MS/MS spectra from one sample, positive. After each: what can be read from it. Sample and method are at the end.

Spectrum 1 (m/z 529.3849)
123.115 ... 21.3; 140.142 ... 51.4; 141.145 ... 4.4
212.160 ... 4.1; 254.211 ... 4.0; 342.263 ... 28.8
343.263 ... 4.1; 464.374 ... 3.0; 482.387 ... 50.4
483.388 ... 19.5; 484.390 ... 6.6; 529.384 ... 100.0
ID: Tentative composition C28H53N2O7+. It comes off at 5.3 min.

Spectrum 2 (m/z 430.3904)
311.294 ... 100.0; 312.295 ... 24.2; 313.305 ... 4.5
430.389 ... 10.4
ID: [M]+ of C25H52NO4; a weak lead is bis(2-hydroxyethyl)-methyl-(2-octadecanoyloxyethyl)azanium, CCCCCCCCCCCCCCCCCC(=O)OCC[N+](C)(CCO)CCO or something close to it. Confidence 0.62. It comes off at 7.7 min.
Ranked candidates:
  0.62 bis(2-hydroxyethyl)-methyl-(2-octadecanoyloxyethyl)azanium, CCCCCCCCCCCCCCCCCC(=O)OCC[N+](C)(CCO)CCO as [M]+
  0.04 2-(2-prop-2-enoxyethoxy)ethyl octadecanoate, C=CCOCCOCCOC(=O)CCCCCCCCCCCCCCCCC as [M+NH4]+
  0.03 2-[2-[2-(methylamino)ethoxy]ethoxy]ethyl octadecanoate, CCCCCCCCCCCCCCCCCC(=O)OCCOCCOCCNC as [M+H]+
  0.31 something else
Peaks:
  311.294 = C20H39O2+
  430.389 = precursor

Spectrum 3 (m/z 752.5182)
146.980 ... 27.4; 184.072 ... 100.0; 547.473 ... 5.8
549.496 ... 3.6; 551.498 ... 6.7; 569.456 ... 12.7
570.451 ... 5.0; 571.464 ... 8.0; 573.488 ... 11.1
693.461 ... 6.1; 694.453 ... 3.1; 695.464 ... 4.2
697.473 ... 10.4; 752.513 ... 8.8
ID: Tentative composition C40H76NNaO8P+. Confidence 0.53. It comes off at 8.1 min.
Peaks:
  146.980 = C2H5NaO4P+
  695.464 = C37H69NaO8P+
  752.513 = precursor

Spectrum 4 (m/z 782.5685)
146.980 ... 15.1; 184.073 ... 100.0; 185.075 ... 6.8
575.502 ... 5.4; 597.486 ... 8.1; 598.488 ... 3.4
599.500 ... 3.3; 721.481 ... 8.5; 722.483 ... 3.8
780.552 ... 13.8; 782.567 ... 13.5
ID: Tentative composition C44H81NO8P+. Likely class: Glycerophospholipids. Confidence 0.70. It comes off at 9.7 min.
Peaks:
  575.502 = C37H67O4+
  782.567 = precursor

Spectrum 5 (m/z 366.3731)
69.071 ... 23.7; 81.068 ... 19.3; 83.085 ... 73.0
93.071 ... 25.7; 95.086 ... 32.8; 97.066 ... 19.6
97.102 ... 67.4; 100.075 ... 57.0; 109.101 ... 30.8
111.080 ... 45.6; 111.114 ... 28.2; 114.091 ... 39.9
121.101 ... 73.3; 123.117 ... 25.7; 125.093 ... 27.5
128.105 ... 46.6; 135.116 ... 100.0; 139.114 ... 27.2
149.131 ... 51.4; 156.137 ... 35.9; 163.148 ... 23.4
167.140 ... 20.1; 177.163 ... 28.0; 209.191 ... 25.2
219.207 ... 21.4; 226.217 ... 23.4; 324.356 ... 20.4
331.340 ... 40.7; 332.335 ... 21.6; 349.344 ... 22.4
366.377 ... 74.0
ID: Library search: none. Tentative formulas, best first: C24H48NO+ (79% of fragment height). If right, neutral C24H47NO, [M+H]+. Under C24H48NO+: fragment formulas: 349.344 C24H45O+, 226.217 C14H28NO+, 209.191 C14H25O+, 177.163 C13H21+, 163.148 C12H19+, 156.137 C9H18NO+, 149.131 C11H17+, 135.116 C10H15+, 128.105 C7H14NO+, 123.117 C9H15+, 121.101 C9H13+, 114.091 C6H12NO+, 111.080 C7H11O+, 109.101 C8H13+, 100.075 C5H10NO+, 97.102 C7H13+, 95.086 C7H11+, 83.085 C6H11+, 81.068 C6H9+, 69.071 C5H9+. Precursor loses NH3 to 349.344. It comes off at 9.8 min.

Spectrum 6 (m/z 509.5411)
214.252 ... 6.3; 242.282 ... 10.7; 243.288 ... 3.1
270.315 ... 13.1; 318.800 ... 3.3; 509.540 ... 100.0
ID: Tentative composition C33H69N2O+. Confidence 0.72. It comes off at 10.3 min.
Ranked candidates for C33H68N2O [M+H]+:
  0.11 1-octadecyl-3-tetradecylurea, CCCCCCCCCCCCCCCCCCNC(=O)NCCCCCCCCCCCCCC
  0.03 1,3-dihexadecylurea, CCCCCCCCCCCCCCCCNC(=O)NCCCCCCCCCCCCCCCC
  0.86 something else
Peaks:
  214.252 = C14H32N+
  242.282 = C16H36N+
  270.315 = C18H40N+
  509.540 = precursor

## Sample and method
Sample origin: Mus musculus
Mass spectrometer: maXis
Study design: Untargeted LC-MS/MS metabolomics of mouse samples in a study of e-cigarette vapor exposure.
Extract: methanol
Method: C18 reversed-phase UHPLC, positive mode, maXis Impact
Dataset: SEED - - E-cig
Accession: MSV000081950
